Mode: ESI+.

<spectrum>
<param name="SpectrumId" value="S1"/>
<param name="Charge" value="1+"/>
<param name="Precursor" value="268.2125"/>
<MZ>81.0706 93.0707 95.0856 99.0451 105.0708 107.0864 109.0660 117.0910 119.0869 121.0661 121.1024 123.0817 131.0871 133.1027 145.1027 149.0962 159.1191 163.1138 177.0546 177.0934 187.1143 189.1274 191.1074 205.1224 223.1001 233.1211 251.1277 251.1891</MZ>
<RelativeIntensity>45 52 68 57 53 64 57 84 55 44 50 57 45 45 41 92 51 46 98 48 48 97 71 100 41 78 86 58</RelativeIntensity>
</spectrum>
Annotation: Composition C12H30NO5+; not identified further. This ion alone may not settle the call. Some main peaks are unassigned, so the spectrum may be mixed. RT = 2.4 min

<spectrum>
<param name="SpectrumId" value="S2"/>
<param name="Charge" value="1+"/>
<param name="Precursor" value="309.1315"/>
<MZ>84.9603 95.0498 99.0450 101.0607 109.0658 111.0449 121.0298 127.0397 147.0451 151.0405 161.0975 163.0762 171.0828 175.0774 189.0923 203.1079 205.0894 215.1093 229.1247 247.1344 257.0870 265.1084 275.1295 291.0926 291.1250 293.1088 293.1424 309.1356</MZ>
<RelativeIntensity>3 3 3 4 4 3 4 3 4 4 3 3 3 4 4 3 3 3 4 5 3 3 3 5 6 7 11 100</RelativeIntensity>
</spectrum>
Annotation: Tentative composition C16H21O6+. This spectrum alone may not be enough to confirm it. RT = 1.8 min

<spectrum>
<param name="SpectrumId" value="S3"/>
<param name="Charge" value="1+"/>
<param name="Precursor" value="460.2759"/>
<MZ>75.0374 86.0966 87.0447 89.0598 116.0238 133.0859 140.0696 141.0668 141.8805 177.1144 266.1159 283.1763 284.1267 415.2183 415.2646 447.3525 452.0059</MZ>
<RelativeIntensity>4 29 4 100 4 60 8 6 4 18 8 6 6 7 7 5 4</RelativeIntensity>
<label>"" "" "C4H7O2+" "C4H9O2+" "" "C6H13O3+" "" "" "" "" "" "C12H27O7+" "" "C17H35O11+ (C2H7N lost)" "" "" ""</label>
</spectrum>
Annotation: Composition C19H42NO11+; not identified further. Class: Carboxylic acids and derivatives. A better scan would help confirm this. RT = 2.4 min

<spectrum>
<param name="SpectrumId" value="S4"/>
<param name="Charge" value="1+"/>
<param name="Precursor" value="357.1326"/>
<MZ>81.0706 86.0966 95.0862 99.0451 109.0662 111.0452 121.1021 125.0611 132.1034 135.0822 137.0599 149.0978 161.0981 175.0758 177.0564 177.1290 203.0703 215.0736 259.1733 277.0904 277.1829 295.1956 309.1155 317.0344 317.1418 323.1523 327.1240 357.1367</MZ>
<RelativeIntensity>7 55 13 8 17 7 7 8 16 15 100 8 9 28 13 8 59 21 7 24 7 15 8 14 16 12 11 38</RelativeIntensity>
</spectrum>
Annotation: Low-mass fragments fit 125.0611 C7H9O2+, 121.1021 C9H13+, 111.0452 C6H7O2+, 99.0451 C5H7O2+, 95.0862 C7H11+, 86.0966 C5H12N+, 81.0706 C6H9+. Commonly read as 86.0966 (leucine or isoleucine immonium), though other structures fit. RT = 2.8 min

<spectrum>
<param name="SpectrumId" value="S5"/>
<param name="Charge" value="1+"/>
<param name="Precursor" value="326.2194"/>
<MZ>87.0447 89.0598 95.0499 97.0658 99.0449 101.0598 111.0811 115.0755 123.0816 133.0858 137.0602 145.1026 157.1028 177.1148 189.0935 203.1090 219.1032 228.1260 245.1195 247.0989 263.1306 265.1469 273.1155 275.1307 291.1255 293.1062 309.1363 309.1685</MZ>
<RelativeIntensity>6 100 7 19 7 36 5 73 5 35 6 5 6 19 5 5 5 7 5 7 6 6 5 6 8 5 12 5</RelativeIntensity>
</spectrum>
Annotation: Ranked ion formulas (unconfirmed): C14H32NO7+ (score 0.09, explains 66%). Low-mass fragments fit 123.0816 C8H11O+, 99.0449 C5H7O2+, 97.0658 C6H9O+, 95.0499 C6H7O+, 89.0598 C4H9O2+, 87.0447 C4H7O2+. Commonly read as 89.0598 (polyethylene glycol unit), though other structures fit. RT = 2.1 min

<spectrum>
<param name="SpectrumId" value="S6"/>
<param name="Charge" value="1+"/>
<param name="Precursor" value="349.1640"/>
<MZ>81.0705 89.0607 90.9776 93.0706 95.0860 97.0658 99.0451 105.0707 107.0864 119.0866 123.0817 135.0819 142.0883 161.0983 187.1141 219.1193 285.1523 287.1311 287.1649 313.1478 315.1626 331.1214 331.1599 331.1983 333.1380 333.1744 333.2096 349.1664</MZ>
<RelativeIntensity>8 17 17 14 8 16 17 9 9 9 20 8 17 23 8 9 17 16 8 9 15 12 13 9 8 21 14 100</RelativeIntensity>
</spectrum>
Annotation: Tentative composition C19H25O6+. RT = 2.8 min

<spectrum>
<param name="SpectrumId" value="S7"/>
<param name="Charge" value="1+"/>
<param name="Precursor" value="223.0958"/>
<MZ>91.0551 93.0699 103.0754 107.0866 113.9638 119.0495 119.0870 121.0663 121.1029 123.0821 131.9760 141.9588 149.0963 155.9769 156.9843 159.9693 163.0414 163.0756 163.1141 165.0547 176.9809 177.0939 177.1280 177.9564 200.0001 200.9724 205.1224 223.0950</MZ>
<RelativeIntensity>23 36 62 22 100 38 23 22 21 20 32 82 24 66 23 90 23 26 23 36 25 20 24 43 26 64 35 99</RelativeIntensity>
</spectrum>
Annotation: Likely formula C10H16O4 ([M+Na]+, ion C10H16NaO4+). Some main peaks are unassigned, so the spectrum may be mixed. RT = 2.6 min

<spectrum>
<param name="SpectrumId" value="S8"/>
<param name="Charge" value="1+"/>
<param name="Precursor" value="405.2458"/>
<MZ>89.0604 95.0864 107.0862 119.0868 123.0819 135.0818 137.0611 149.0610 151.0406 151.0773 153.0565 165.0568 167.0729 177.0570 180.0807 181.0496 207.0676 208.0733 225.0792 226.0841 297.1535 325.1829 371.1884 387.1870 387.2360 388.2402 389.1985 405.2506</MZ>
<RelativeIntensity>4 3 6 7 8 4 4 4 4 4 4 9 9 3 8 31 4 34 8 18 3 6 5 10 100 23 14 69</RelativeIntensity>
<label>"" "" "C8H11+" "C9H11+" "" "" "" "" "" "" "" "" "" "" "" "C9H9O4+" "" "" "" "" "" "" "" "" "C20H35O7+ (H2O lost)" "" "" "C20H37O8+ (precursor)"</label>
</spectrum>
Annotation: Tentative composition C20H37O8+. This spectrum alone may not be enough to confirm it. RT = 3.1 min

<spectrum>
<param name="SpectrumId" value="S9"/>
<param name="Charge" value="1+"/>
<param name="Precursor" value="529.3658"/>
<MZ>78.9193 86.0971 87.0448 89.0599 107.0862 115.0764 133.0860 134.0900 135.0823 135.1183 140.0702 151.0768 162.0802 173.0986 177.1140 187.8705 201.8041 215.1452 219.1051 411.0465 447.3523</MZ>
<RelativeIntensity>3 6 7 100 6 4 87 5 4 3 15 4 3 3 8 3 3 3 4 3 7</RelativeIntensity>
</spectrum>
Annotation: Low-mass fragments fit 107.0862 C8H11+, 89.0599 C4H9O2+, 87.0448 C4H7O2+, 86.0971 C5H12N+. Commonly read as 89.0599 (polyethylene glycol unit), though other structures fit. RT = 3.2 min

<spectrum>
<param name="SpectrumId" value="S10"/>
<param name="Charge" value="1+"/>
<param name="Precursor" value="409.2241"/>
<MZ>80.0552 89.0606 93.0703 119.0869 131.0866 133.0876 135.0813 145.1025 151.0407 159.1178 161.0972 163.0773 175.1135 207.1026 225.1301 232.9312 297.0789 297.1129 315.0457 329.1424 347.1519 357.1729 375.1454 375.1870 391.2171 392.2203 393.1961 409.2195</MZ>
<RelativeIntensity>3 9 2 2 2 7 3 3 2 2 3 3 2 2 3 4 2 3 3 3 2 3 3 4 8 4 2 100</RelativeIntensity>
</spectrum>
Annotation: Low-mass fragments fit 159.1178 C12H15+, 145.1025 C11H13+, 135.0813 C9H11O+, 131.0866 C10H11+, 93.0703 C7H9+, 89.0606 C4H9O2+. Commonly read as 89.0606 (polyethylene glycol unit), though other structures fit. RT = 2.8 min

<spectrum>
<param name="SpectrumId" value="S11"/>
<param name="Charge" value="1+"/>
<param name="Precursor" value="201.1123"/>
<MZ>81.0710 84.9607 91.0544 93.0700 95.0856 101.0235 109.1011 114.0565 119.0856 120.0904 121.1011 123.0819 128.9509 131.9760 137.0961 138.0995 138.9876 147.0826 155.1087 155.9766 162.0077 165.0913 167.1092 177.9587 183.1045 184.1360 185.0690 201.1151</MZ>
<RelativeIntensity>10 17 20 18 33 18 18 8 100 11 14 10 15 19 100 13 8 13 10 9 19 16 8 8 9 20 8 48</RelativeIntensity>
<label>"C6H9+" "" "C7H7+" "C7H9+" "C7H11+" "C4H5O3+" "C8H13+ (C2H4O4 lost)" "" "C9H11+ (CH6O4 lost)" "" "C9H13+ (CH4O4 lost)" "" "" "" "C9H13O+ (CH2O2 + H2O lost)" "" "" "" "" "" "" "C10H13O2+ (2 H2O lost)" "" "" "" "" "" ""</label>
</spectrum>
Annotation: Likely formula C10H16O4 ([M+H]+, ion C10H17O4+). RT = 2.6 min

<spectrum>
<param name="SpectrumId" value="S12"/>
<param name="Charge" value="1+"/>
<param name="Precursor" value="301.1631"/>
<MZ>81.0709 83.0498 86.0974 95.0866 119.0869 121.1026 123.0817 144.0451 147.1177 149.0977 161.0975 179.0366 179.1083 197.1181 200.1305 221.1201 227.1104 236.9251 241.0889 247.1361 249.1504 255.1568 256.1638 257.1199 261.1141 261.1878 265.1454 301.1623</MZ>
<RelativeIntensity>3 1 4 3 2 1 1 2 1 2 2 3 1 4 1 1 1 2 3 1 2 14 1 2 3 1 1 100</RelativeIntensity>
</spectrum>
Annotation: Mass differences fit CH2O2 to 255.1568. Low-mass fragments fit 147.1177 C11H15+, 123.0817 C8H11O+, 121.1026 C9H13+, 95.0866 C7H11+, 86.0974 C5H12N+, 81.0709 C6H9+. Commonly read as 86.0974 (leucine or isoleucine immonium), though other structures fit. RT = 3.0 min

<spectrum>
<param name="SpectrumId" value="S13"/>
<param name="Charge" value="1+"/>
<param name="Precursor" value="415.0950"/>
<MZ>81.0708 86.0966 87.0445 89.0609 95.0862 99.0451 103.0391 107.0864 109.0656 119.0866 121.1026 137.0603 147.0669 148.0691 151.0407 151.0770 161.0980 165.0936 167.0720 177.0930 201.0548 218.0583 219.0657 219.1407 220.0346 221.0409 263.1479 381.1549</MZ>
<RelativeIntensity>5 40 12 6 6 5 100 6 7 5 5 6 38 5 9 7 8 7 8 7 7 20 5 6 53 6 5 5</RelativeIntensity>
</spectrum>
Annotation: Low-mass fragments fit 121.1026 C9H13+, 109.0656 C7H9O+, 107.0864 C8H11+, 103.0391 C4H7O3+, 99.0451 C5H7O2+, 95.0862 C7H11+, 89.0609 C4H9O2+, 87.0445 C4H7O2+, 86.0966 C5H12N+. Commonly read as 86.0966 (leucine or isoleucine immonium), though other structures fit. RT = 2.8 min

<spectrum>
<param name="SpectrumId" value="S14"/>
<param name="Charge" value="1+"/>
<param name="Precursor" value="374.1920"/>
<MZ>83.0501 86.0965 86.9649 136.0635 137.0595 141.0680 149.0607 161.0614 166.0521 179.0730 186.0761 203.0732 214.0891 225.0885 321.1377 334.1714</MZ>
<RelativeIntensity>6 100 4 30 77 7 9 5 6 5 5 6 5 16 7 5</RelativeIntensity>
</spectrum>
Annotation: Low-mass fragments fit 86.0965 C5H12N+, 83.0501 C5H7O+. Commonly read as 86.0965 (leucine or isoleucine immonium), though other structures fit. RT = 2.1 min

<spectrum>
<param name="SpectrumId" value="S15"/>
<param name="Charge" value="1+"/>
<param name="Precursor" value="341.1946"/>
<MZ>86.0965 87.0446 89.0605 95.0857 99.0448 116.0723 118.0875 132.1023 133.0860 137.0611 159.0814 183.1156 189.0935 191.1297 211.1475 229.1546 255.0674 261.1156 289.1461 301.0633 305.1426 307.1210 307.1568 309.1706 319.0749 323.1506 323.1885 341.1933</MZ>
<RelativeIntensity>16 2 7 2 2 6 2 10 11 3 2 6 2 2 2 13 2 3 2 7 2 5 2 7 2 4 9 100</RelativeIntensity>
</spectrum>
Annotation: Low-mass fragments fit 118.0875 C5H12NO2+, 95.0857 C7H11+, 89.0605 C4H9O2+, 87.0446 C4H7O2+, 86.0965 C5H12N+. Commonly read as 89.0605 (polyethylene glycol unit), 86.0965 (leucine or isoleucine immonium), though other structures fit. RT = 2.3 min

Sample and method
Organism or sample type: Zea mays
Acquired on: Q-Exactive
Study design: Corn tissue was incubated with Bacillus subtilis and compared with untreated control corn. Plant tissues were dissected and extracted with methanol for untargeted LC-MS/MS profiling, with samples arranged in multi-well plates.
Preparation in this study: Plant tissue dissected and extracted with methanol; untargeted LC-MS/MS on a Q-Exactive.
Treatment: untreated control
Extract: methanol
Material: corn plant tissue
Data set: Corn-Bacillus Interaction V
Repository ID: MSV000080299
